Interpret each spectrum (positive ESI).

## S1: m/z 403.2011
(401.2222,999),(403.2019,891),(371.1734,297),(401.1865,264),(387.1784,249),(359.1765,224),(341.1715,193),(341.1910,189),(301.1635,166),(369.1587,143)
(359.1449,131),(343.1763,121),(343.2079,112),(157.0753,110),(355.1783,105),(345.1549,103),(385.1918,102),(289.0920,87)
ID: Losses from the precursor: CH4O to 371.1734. No confident formula. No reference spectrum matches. Eluted at 203 s.

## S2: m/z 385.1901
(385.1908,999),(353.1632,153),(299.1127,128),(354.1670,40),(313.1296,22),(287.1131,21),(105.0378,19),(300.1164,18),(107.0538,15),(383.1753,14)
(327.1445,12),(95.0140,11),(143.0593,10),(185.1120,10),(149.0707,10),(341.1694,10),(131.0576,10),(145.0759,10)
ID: Losses from the precursor: CH4O to 353.1632. Low-mass fragments fit 145.0759 C9H9N2+. No confident formula. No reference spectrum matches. Eluted at 204 s.

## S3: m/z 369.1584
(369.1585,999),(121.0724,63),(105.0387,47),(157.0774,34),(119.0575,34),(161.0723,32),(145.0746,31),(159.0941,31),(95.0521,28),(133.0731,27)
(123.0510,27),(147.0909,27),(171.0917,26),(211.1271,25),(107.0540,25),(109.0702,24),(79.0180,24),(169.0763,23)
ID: Low-mass fragments fit 79.0180 C5H3O+. No confident formula. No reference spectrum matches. Eluted at 205 s.

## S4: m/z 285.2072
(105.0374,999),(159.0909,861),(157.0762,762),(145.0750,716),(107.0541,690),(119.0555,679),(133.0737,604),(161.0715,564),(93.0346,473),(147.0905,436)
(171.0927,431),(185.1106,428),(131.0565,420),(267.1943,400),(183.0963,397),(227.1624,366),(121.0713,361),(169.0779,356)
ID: No confident formula. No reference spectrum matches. Eluted at 205 s.

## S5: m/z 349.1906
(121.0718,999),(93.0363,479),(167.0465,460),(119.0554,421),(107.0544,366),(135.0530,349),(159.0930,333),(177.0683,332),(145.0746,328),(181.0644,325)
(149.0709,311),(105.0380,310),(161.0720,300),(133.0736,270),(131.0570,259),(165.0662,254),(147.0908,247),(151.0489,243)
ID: No confident formula. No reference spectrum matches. Eluted at 206 s.

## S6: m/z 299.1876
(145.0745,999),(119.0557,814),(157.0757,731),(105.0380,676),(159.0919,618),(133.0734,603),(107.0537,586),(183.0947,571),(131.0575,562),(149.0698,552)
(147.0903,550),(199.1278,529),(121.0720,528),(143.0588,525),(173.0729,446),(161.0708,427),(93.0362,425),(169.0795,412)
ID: No confident formula. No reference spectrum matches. Eluted at 208 s.

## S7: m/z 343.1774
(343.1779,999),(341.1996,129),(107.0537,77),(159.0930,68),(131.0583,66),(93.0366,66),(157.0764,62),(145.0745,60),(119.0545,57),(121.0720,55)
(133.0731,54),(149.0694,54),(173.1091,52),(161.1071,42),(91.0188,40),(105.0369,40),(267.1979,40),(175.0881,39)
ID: Low-mass fragments fit 161.1071 C10H13N2+. No confident formula. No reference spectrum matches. Eluted at 208 s.

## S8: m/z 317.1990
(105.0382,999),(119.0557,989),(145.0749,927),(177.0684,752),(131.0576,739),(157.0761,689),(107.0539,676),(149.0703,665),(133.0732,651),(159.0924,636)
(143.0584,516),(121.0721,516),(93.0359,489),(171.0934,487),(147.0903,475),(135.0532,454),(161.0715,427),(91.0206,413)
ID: No confident formula. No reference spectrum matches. Eluted at 209 s.

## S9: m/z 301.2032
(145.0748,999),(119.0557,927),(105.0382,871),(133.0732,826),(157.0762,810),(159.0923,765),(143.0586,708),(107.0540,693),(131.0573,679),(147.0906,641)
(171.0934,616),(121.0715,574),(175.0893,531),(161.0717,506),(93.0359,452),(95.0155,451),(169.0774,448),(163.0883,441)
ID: No confident formula. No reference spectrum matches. Eluted at 211 s.

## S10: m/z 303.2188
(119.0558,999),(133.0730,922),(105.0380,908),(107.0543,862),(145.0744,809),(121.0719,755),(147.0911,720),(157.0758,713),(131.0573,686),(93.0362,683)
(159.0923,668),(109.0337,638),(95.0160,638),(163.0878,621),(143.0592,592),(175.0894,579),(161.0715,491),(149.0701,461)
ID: No confident formula. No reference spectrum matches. Eluted at 215 s.

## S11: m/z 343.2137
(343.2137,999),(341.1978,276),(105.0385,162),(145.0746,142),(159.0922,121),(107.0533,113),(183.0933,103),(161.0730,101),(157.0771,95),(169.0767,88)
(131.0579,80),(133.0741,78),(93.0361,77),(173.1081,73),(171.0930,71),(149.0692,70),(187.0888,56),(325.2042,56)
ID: No confident formula. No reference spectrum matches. Eluted at 216 s.

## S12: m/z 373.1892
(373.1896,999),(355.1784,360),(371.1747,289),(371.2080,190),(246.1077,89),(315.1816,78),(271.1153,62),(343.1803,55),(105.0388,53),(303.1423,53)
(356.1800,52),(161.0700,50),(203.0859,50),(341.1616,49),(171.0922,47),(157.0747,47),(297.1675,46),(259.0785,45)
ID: Losses from the precursor: H2O to 355.1784, CH4O to 341.1616. No confident formula. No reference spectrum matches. Eluted at 216 s.

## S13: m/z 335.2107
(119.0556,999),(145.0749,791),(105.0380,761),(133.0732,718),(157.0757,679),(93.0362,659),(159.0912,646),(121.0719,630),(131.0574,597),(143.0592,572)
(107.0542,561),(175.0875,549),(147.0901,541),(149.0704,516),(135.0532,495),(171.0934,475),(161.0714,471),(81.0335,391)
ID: Low-mass fragments fit 81.0335 C5H5O+. No confident formula. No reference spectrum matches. Eluted at 224 s.

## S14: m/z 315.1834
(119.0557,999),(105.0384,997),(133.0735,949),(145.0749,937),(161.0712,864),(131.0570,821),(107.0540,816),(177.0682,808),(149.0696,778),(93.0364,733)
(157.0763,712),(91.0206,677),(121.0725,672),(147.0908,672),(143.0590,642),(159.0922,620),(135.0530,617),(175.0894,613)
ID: No confident formula. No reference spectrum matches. Eluted at 226 s.

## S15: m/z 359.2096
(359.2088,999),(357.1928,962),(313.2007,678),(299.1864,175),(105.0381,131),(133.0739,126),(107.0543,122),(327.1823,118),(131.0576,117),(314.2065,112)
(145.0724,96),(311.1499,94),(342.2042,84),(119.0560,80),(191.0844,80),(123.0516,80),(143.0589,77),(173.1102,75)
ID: Losses from the precursor: CH4O to 327.1823. No confident formula. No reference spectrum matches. Eluted at 226 s.

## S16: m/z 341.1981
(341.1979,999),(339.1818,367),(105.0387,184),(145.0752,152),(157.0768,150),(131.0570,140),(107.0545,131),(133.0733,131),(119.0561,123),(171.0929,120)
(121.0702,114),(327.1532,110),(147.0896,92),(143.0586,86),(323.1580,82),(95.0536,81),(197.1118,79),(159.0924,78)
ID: No confident formula. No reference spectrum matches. Eluted at 229 s.

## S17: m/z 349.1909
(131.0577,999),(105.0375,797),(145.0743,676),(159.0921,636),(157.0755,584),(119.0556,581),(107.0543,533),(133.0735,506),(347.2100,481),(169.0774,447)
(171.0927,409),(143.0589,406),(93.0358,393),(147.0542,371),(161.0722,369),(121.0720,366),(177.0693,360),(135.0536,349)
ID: No confident formula. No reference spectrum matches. Eluted at 239 s.

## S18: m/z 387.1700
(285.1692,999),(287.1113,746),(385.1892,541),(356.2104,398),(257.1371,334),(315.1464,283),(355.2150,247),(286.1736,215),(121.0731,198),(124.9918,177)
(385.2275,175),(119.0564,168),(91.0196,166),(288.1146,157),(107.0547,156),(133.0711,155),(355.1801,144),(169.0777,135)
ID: Probably not a sample metabolite as such: calcium adduct ion, CaC18H30NO4Na+. Eluted at 240 s.

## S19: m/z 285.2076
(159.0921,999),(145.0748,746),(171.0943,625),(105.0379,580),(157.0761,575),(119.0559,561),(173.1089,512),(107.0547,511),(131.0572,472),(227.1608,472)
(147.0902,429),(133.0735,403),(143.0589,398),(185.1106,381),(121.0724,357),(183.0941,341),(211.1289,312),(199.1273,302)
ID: No confident formula. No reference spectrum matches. Eluted at 241 s.

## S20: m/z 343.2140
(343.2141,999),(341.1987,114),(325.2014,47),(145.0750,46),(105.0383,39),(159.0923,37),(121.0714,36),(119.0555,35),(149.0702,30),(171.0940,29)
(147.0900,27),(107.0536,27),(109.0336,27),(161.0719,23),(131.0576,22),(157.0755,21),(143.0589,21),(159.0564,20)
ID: No confident formula. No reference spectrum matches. Eluted at 247 s.

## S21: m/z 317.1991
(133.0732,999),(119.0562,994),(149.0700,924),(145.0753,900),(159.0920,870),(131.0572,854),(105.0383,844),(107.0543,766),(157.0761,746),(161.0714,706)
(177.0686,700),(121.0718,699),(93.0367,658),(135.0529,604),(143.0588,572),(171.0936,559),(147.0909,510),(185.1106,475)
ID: No confident formula. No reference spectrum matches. Eluted at 251 s.

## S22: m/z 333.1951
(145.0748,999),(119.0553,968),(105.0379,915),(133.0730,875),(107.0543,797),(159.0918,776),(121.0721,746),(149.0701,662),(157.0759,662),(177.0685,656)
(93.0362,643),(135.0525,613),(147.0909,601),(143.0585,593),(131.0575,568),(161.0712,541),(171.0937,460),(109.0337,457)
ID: No confident formula. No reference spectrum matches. Eluted at 254 s.

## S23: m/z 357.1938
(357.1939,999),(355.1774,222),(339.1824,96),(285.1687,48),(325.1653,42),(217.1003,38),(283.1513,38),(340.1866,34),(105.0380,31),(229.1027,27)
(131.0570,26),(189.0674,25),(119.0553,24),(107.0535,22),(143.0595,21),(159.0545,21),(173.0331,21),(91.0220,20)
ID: Losses from the precursor: H2O to 339.1824. Candidate ion formulas, none certain: C19H25N4O3+ 0.08. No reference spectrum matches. Eluted at 255 s.

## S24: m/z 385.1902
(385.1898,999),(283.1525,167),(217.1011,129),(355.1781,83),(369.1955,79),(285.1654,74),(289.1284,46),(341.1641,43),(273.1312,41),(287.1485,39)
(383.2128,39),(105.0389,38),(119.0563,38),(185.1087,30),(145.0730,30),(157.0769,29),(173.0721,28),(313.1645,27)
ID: Probably not a sample metabolite as such: calcium adduct ion, CaC17H30N4O2Na+. Eluted at 255 s.

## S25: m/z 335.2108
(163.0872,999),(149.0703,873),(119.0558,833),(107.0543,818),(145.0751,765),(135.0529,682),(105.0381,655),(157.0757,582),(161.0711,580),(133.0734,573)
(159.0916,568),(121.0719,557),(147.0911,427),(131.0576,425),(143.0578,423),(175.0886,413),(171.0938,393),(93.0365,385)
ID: No confident formula. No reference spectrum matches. Eluted at 255 s.

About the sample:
Species: Sarcophyton glaucum
Instrument: maXis
Study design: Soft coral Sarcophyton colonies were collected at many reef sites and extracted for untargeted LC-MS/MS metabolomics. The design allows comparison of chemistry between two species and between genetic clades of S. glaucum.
Extract: dichloromethane-methanol (1:1)
Method: C18 reverse phase, ESI positive, maXis
Genotype: clade D
Material: soft coral tissue, dried
Latitude and longitude as deposited: 7.21 N, 134.38 E
Data set: Sarcophyton coral samples from Palau
Keywords: coral
